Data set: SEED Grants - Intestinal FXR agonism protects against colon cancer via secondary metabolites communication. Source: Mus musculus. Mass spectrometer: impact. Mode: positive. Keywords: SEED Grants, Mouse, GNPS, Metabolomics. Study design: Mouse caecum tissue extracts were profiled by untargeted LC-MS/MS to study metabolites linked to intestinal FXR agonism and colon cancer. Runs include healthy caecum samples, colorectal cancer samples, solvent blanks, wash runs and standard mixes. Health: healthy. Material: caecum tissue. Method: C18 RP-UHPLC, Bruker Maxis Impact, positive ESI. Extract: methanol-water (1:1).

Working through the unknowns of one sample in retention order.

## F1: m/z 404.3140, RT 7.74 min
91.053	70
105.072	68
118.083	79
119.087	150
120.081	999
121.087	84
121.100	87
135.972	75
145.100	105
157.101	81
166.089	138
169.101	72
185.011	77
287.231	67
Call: [M+H]+ of C25H41NO3; probably Phe-C16:0, CCCCCCCCCCCCCCCC(=O)NC(Cc1ccccc1)C(=O)O or a near isomer. Class: Carboxylic acids and derivatives. (p = 0.76).
Assigned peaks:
- 91.053 C7H7+
- 120.081 C8H10N+
- 145.100 C11H13+
- 157.101 C12H13+
- 169.101 C13H13+
Candidates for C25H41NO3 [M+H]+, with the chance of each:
- Phe-C16:0, CCCCCCCCCCCCCCCC(=O)NC(Cc1ccccc1)C(=O)O, p=37%
- other, p=63%

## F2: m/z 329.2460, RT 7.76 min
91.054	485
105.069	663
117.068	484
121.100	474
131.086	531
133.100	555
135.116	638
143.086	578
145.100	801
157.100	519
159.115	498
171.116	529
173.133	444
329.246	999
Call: Ion formula C22H33O2+; adduct and structure open. This scan alone may not settle the call.

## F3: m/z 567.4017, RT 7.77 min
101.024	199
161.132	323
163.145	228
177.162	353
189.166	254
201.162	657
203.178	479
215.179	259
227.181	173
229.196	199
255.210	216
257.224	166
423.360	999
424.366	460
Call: Ion formula probably C36H55O5+. (p = 0.88).
Assigned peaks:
- 101.024 C4H5O3+
- 161.132 C12H17+
- 201.162 C15H21+
- 203.178 C15H23+
- 215.179 C16H23+
- 229.196 C17H25+
- 255.210 C19H27+
- 423.360 C30H47O+ loss of C6H8O4
Candidates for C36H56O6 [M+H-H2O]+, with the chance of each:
- CC1=C(O)C(=O)CC(OC2CC(C)(C)CC3C4=CCC5C6(C)CCC(O)C(C)(CO)C6CCC5(C)C4(C)CCC23C)O1, p=14%
- other, p=86%

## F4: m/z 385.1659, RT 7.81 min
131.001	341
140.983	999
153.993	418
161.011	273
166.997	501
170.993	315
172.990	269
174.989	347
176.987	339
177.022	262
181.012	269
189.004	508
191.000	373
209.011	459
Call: Reads as metal adduct ion. (p = 0.65)

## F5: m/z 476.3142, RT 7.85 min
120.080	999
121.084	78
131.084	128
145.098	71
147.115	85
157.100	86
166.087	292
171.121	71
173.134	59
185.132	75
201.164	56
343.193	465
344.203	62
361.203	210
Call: A weak lead: FA 22:6 amide of phenylalanine, C31H41NO3, [M+H]+. (p = 0.69).
Assigned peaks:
- 120.080 C8H10N+
- 166.087 C9H12NO2+
- 185.132 C14H17+
- 343.193 C24H25NO+•
- 361.203 C24H27NO2+•

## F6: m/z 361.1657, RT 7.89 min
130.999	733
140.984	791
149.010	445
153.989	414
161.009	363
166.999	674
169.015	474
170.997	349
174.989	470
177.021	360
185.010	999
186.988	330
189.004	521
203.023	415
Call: Reads as metal adduct ion. (p = 0.82)

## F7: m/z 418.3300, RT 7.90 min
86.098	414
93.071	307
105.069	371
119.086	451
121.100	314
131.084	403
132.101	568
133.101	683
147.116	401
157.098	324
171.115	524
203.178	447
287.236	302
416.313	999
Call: Ion formula probably C26H44NO3+. This scan alone may not settle the call.

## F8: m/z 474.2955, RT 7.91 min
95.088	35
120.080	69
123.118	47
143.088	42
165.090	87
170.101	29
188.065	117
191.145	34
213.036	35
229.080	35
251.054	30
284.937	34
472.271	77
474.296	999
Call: Ion formula probably C29H41NNaO3+. Another ion of the same compound would help confirm this.

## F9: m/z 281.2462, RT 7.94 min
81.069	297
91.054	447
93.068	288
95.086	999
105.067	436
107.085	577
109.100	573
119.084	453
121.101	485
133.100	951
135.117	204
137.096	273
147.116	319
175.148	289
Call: Ion formula probably C18H33O2+. This scan alone may not settle the call. (p = 0.66).
Assigned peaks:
- 91.054 C7H7+ loss of C11H26O2
- 95.086 C7H11+ loss of C11H22O2
- 107.085 C8H11+ loss of C10H22O2
- 109.100 C8H13+ loss of C10H20O2
- 121.101 C9H13+ loss of C9H20O2
- 133.100 C10H13+ loss of C8H20O2
- 135.117 C10H15+ loss of C8H18O2
- 137.096 C9H13O+ loss of C9H20O
- 147.116 C11H15+ loss of C7H18O2

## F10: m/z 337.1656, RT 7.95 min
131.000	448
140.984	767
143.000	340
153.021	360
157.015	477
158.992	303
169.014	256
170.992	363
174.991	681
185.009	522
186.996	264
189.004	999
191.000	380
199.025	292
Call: Reads as metal adduct ion. (p = 0.71)

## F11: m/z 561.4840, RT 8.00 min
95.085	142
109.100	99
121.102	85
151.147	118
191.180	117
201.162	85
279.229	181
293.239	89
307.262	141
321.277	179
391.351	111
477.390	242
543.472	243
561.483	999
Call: Precursor loses H2O to 543.472. Low-mass fragments fit 95.085 C7H11+. Formula: undetermined. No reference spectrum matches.

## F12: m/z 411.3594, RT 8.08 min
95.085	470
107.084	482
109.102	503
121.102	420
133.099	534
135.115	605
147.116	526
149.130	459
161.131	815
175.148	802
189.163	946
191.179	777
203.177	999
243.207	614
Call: Low-mass fragments fit 121.102 C9H13+. Formula: undetermined. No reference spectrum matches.

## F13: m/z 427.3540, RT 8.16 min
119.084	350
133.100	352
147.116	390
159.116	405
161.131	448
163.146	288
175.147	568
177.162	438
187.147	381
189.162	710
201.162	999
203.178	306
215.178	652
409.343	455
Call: Precursor loses H2O to 409.343. Low-mass fragments fit 147.116 C11H15+, 133.100 C10H13+. Formula: undetermined. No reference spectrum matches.

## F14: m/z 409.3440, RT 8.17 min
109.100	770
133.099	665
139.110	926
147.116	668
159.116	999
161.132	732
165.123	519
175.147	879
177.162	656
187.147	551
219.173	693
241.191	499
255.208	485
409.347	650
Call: Ion formula C29H45O+; adduct and structure open. This scan alone may not settle the call.

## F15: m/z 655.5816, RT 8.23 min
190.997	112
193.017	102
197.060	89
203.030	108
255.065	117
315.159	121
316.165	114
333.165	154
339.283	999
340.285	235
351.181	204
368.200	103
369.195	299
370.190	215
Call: Ion formula probably C38H80NaO6+. This scan alone may not settle the call. Much of the strong signal is not assigned to this ion.
